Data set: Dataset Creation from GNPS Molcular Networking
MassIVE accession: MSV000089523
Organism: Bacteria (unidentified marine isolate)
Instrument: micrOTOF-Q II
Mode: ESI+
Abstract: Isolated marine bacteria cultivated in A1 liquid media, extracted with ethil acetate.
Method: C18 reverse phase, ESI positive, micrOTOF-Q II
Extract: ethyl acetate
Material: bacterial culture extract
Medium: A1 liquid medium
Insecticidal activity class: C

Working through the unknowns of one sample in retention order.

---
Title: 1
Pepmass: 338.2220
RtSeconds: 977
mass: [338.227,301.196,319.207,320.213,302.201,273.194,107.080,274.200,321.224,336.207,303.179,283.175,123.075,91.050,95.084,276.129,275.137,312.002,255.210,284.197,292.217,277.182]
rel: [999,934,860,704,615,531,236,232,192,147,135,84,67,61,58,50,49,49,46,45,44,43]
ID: Neutral losses: 2 H2O to 302.201. Candidate ion formulas, none certain: C19H33NO2P+ 0.53. The first would be C19H32NO2P as [M+H]+. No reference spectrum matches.

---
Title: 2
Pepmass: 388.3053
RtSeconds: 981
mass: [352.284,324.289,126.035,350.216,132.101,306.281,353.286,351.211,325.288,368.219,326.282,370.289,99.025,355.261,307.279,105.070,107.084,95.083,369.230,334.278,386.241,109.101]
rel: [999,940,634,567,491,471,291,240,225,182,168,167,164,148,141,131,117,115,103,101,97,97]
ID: Likely formula C21H41NO5 ([M+H]+, ion C21H42NO5+).
Candidates for C21H41NO5 [M+H]+, with the chance of each: Mycestericin F, CCCCCCC(=O)CCCCCCCCCCC(O)C(N)(CO)C(=O)O, p=0.38; 2-amino-3,4-dihydroxy-2-(hydroxymethyl)icos-6-enoic acid, CCCCCCCCCCCCCC=CCC(O)C(O)C(N)(CO)C(=O)O, p=0.12; CC1NC(CCC(CCCO)CCCCCCC(O)CC(=O)O)CCC1O, p=0.03; none of these, p=0.47
Annotated peaks: 105.070 = C8H9+; 107.084 = C8H11+; 109.101 = C8H13+; 132.101 = C6H14NO2+; 306.281 = C20H36NO+ (CH6O4 lost); 324.289 = C20H38NO2+ (CH2O2 + H2O lost); 352.284 = C21H38NO3+ (2 H2O lost); 370.289 = C21H40NO4+ (H2O lost)

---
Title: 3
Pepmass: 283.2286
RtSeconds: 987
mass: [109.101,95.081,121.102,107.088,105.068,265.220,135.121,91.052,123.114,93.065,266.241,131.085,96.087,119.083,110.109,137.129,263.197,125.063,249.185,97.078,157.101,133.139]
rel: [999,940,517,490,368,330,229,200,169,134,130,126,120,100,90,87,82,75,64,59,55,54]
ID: Fragments with one fitting formula: 121.102 C9H13+, 109.101 C8H13+. No confident formula. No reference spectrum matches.

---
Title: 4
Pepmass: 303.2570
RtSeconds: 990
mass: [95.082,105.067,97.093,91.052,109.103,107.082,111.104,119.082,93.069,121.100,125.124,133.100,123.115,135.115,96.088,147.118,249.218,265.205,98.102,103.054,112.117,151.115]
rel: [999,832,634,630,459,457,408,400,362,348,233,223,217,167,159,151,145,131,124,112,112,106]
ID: No confident formula. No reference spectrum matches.

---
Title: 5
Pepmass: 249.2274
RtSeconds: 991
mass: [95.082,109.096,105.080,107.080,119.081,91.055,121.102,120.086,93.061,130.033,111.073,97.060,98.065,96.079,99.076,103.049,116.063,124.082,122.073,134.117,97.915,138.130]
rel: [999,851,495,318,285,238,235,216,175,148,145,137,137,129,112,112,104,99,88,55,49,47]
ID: Fragments with one fitting formula: 134.117 C6H16NO2+. No confident formula. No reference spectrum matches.

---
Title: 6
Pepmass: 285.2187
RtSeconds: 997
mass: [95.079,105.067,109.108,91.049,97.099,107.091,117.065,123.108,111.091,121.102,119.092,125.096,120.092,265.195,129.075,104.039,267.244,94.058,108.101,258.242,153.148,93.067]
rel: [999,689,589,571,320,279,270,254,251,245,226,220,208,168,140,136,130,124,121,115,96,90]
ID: Fragments with one fitting formula: 121.102 C9H13+, 97.099 C7H13+. No confident formula. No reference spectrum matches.

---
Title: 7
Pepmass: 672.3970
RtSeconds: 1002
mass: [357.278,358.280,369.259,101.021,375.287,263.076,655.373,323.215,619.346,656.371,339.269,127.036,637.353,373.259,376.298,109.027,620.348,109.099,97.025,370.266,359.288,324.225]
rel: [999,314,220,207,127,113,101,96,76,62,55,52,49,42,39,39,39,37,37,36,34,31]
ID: Tentative composition C34H58NO12+.
Annotated peaks: 101.021 = C4H5O3+; 263.076 = C10H15O8+; 339.269 = C24H35O+; 357.278 = C24H37O2+; 375.287 = C24H39O3+; 619.346 = C34H51O10+ (2 H2O + NH3 lost); 637.353 = C34H53O11+ (H2O + NH3 lost); 655.373 = C34H55O12+ (NH3 lost)

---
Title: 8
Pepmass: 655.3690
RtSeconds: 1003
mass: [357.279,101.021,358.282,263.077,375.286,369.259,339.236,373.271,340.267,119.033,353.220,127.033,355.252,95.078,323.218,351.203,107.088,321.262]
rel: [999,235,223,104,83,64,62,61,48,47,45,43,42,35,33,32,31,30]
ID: Tentative composition C34H55O12+.
Annotated peaks: 119.033 = C4H7O4+; 263.077 = C10H15O8+; 339.236 = C16H35O7+; 357.279 = C24H37O2+; 369.259 = C21H37O5+; 373.271 = C24H37O3+; 375.286 = C24H39O3+
